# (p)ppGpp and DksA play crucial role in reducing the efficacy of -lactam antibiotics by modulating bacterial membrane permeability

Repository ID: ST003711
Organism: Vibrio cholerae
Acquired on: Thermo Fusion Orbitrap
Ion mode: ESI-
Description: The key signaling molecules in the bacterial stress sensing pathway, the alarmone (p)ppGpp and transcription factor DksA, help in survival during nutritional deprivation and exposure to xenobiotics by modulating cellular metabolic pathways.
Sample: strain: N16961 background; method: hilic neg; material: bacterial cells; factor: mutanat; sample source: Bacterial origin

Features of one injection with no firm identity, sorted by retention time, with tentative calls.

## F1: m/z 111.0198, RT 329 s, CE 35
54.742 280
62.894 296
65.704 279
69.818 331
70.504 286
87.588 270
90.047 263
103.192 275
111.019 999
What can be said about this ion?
Tentative composition C4H3N2O2-. A better scan would help confirm this. Some main peaks are unassigned, so the spectrum may be mixed. The spectrum may be mixed.

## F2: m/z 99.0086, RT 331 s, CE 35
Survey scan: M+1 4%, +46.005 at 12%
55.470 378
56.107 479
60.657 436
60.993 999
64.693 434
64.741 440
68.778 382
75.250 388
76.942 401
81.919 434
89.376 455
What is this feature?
Tentative composition C4H3O3-. Some main peaks are unassigned, so the spectrum may be mixed.

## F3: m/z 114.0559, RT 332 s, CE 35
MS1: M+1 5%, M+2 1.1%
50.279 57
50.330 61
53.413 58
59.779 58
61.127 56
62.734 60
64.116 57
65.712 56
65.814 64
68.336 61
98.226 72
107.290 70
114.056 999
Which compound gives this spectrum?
Tentative composition C5H8NO2-. A better scan would help confirm this.

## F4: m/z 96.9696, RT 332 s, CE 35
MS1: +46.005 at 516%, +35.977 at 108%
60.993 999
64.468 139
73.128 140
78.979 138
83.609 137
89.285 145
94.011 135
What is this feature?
Tentative composition CH2ClO3-. A better scan would help confirm this. Estimated probability 0.88.
Peak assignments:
- 60.993 = CHO3-
Structure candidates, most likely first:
- Carbonic acid, O=C(O)O as [M+Cl]-, p=0.20
- chloromethanetriol, OC(O)(O)Cl as [M-H]-, p=0.09
- none of these, p=0.71

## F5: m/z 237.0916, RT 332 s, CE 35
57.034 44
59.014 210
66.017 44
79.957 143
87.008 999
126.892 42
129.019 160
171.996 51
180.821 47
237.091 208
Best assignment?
Tentatively 4-(2-Hydroxyethyl)-1-piperazineethanesulfonic acid, O=S(=O)(O)CCN1CCN(CCO)CC1 (C8H18N2O4S, [M-H]-). A better scan would help confirm this. Estimated probability 0.56. The spectrum may be mixed.
Peak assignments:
- 237.091 = C8H17N2O4S- (precursor)
- 129.019 = C5H5O4-
- 87.008 = C3H3O3-
- 59.014 = C2H3O2-
- 57.034 = C3H5O-
Structure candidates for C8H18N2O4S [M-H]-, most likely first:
- 4-(2-Hydroxyethyl)-1-piperazineethanesulfonic acid, O=S(=O)(O)CCN1CCN(CCO)CC1, p=0.56
- none of these, p=0.44

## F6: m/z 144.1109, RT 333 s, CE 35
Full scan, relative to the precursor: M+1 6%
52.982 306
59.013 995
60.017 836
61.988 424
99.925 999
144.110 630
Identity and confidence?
Ion formula C8H15O2-; adduct and structure open. What was isolated is the M+1 isotope of that ion.

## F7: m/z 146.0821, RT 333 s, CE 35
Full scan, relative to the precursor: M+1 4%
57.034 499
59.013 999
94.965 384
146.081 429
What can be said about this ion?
Likely formula C6H13NO3 ([M-H]-, ion C6H12NO3-). Estimated probability 0.88.
Peak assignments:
- 146.081 = C6H12NO3- (precursor)
- 59.013 = C2H3O2-
- 57.034 = C3H5O-

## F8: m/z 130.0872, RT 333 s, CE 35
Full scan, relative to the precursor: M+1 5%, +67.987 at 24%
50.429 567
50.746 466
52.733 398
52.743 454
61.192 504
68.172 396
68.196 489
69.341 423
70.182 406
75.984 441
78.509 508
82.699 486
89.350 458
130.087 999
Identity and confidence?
Tentative composition C6H12NO2-. A better scan would help confirm this. Some main peaks are unassigned, so the spectrum may be mixed.
